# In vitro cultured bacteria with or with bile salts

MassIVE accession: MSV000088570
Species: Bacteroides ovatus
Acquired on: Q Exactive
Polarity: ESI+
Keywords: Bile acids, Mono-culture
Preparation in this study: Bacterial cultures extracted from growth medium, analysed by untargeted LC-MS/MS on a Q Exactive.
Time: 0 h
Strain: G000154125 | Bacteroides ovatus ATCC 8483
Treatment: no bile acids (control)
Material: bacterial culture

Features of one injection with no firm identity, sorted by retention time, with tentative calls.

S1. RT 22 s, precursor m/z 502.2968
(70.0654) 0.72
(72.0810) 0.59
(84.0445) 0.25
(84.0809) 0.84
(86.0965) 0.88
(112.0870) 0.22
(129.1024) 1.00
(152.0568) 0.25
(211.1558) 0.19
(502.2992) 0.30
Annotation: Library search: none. Formula: undetermined. By mass alone: 129.1024 C6H13N2O+, 112.0870 C5H10N3+, 86.0965 C5H12N+, 84.0809 C5H10N+, 84.0445 C4H6NO+, 72.0810 C4H10N+, 70.0654 C4H8N+.

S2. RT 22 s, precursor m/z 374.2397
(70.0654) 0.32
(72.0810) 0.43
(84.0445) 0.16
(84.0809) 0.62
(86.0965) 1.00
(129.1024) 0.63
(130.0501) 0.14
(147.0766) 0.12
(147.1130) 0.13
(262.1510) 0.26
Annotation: Tentatively asparagylleucyllysine, CC(C)CC(NC(=O)C(N)CC(N)=O)C(=O)NC(CCCCN)C(=O)O or a related isomer (C16H31N5O5, [M+H]+). Likely class: Polypeptides. (p = 0.50).
Structure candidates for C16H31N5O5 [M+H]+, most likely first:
- asparagylleucyllysine, CC(C)CC(NC(=O)C(N)CC(N)=O)C(=O)NC(CCCCN)C(=O)O: 19%
- asparagylisoleucyllysine, CCC(C)C(NC(=O)C(N)CC(N)=O)C(=O)NC(CCCCN)C(=O)O: 7%
- none of these: 74%
Fragment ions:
- 262.1510 C9H20N5O4+ (C7H12O lost)
- 147.1130 C6H15N2O2+
- 147.0766 C5H11N2O3+
- 130.0501 C5H8NO3+
- 129.1024 C6H13N2O+
- 86.0965 C5H12N+
- 84.0809 C5H10N+
- 84.0445 C4H6NO+
- 72.0810 C4H10N+
- 70.0654 C4H8N+

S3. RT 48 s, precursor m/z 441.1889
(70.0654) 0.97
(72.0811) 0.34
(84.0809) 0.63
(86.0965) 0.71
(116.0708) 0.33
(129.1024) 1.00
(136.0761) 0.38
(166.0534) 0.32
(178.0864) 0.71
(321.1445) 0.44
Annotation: Ion C20H29N2O9+, likely [M+H]+ of C20H28N2O9; structure open. (p = 0.75).
Fragment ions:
- 321.1445 C16H21N2O5+ (C4H8O4 lost)
- 178.0864 C10H12NO2+
- 166.0534 C11H6N2+•
- 136.0761 C8H10NO+
- 129.1024 C6H13N2O+
- 116.0708 C5H10NO2+
- 86.0965 C5H12N+
- 84.0809 C5H10N+
- 72.0811 C4H10N+
- 70.0654 C4H8N+

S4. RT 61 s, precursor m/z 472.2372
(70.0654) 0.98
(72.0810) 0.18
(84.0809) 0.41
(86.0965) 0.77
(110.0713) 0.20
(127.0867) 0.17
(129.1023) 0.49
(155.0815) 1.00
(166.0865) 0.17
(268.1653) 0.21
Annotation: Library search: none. Formula: undetermined. By mass alone: 155.0815 C7H11N2O2+, 129.1023 C6H13N2O+, 127.0867 C6H11N2O+, 110.0713 C5H8N3+, 86.0965 C5H12N+, 84.0809 C5H10N+, 72.0810 C4H10N+, 70.0654 C4H8N+.

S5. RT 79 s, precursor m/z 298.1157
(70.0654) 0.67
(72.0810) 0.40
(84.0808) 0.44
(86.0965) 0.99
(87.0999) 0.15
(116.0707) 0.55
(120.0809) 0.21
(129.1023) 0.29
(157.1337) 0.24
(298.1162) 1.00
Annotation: Tentative composition C14H17N3NaO3+. Likely class: Carboxylic acids and derivatives. Another ion of the same compound would help confirm this. (p = 0.90).
Fragment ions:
- 298.1162 precursor
- 129.1023 C6H13N2O+ (C8H4NNaO2 lost)
- 120.0809 C8H10N+ (C6H7N2NaO3 lost)
- 116.0707 C5H10NO2+ (C9H7N2NaO lost)
- 86.0965 C5H12N+
- 84.0808 C5H10N+
- 72.0810 C4H10N+
- 70.0654 C4H8N+

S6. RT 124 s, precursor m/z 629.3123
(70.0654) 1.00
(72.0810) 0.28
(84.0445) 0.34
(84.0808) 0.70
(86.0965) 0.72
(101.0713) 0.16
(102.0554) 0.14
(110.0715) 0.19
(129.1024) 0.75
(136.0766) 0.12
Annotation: Ion C27H45N6O11+, likely [M+H]+ of C27H44N6O11; structure open. This scan alone may not settle the call. (p = 0.82).
Fragment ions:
- 136.0766 C8H10NO+
- 129.1024 C6H13N2O+
- 110.0715 C5H8N3+
- 102.0554 C4H8NO2+
- 101.0713 C4H9N2O+
- 86.0965 C5H12N+
- 84.0808 C5H10N+
- 84.0445 C4H6NO+
- 72.0810 C4H10N+
- 70.0654 C4H8N+

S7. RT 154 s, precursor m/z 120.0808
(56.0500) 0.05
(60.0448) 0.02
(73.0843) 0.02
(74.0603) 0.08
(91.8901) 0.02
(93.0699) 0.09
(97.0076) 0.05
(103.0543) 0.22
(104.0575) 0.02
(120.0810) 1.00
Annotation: Ion formula C8H10N+; adduct and structure open. This scan alone may not settle the call. (p = 0.98).
Fragment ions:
- 120.0810 precursor
- 103.0543 C8H7+ (NH3 lost)
- 93.0699 C7H9+ (HCN lost)
- 56.0500 C3H6N+ (C5H4 lost)

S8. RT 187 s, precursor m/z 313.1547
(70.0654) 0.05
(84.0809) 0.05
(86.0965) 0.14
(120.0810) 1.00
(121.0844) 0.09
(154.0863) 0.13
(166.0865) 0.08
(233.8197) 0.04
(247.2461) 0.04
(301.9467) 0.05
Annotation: Likely Phe-Phe, NC(Cc1ccccc1)C(=O)NC(Cc1ccccc1)C(=O)O or a close isomer (C18H20N2O3, [M+H]+). (p = 0.88).
Structure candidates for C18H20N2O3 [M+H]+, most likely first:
- Phe-Phe, NC(Cc1ccccc1)C(=O)NC(Cc1ccccc1)C(=O)O: 88%
- none of these: 12%
Fragment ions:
- 166.0865 C9H12NO2+ (C9H9NO lost)
- 154.0863 C8H12NO2+ (C10H9NO lost)
- 120.0810 C8H10N+ (C10H11NO3 lost)
- 86.0965 C5H12N+
- 84.0809 C5H10N+
- 70.0654 C4H8N+

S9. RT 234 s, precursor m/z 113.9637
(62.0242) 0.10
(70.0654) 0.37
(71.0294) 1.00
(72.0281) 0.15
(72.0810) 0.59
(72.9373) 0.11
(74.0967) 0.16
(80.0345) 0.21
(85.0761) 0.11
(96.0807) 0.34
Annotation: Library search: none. Formula: undetermined.

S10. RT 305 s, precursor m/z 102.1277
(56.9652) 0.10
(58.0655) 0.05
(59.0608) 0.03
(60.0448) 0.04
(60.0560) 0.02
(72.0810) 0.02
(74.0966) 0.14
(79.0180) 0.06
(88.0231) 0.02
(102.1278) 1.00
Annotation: Ion C6H16N+, likely [M+H]+ of C6H15N; structure open.

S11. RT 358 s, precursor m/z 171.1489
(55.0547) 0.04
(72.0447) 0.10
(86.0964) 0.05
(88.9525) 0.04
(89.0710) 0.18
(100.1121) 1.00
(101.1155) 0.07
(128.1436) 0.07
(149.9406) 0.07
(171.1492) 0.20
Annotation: Ion C9H19N2O+, likely [M+H]+ of C9H18N2O; structure open. (p = 0.89).
Structure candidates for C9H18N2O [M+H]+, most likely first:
- 2-amino-N-cyclohexylpropanamide, CC(N)C(=O)NC1CCCCC1: 21%
- none of these: 79%
Fragment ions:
- 171.1492 precursor
- 128.1436 C8H18N+ (HNCO lost)
- 100.1121 C6H14N+ (C3H5NO lost)
- 89.0710 C3H9N2O+ (C6H10 lost)
- 86.0964 C5H12N+ (C4H7NO lost)
- 72.0447 C3H6NO+ (C6H13N lost)

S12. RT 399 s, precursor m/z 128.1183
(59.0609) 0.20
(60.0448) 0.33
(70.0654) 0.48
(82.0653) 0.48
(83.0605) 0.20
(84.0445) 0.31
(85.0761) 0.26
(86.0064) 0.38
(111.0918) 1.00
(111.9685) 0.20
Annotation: Ion C6H14N3+, likely [M+H]+ of C6H13N3; structure open. (p = 0.78).
Fragment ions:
- 111.0918 C6H11N2+ (NH3 lost)
- 85.0761 C4H9N2+ (C2H5N lost)
- 83.0605 C4H7N2+ (C2H7N lost)
- 82.0653 C5H8N+ (CH6N2 lost)
- 70.0654 C4H8N+ (C2H6N2 lost)
- 59.0609 C2H7N2+ (C4H7N lost)

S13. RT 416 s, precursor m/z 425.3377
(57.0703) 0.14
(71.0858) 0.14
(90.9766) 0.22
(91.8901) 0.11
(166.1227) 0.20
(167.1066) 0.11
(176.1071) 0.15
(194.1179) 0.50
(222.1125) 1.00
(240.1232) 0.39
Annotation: Ion C24H45N2O4+, likely [M+NH4]+ of C24H41NO4; structure open. (p = 0.89).
Fragment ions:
- 240.1232 C12H18NO4+ (C12H27N lost)
- 222.1125 C12H16NO3+
- 194.1179 C11H16NO2+
- 176.1071 C11H14NO+
- 167.1066 C10H15O2+
- 166.1227 C10H16NO+
- 71.0858 C5H11+
- 57.0703 C4H9+

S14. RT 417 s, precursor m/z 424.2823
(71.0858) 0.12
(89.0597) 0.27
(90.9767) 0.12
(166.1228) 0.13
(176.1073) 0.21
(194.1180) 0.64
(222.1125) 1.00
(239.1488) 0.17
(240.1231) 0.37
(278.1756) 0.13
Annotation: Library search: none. Formula candidates: C20H43NO6P+, score 0.55. If right, neutral C20H42NO6P, [M+H]+. Under C20H43NO6P+: fragment formulas: 222.1125 C12H16NO3+, 194.1180 C11H16NO2+, 176.1073 C11H14NO+, 166.1228 C10H16NO+, 89.0597 C4H9O2+, 71.0858 C5H11+.

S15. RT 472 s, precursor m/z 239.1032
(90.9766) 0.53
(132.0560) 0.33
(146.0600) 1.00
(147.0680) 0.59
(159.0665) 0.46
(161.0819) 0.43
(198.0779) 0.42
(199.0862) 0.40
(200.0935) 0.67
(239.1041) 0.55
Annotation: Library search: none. Formula: undetermined. By mass alone: 159.0665 C8H7N4+, 132.0560 C7H6N3+.
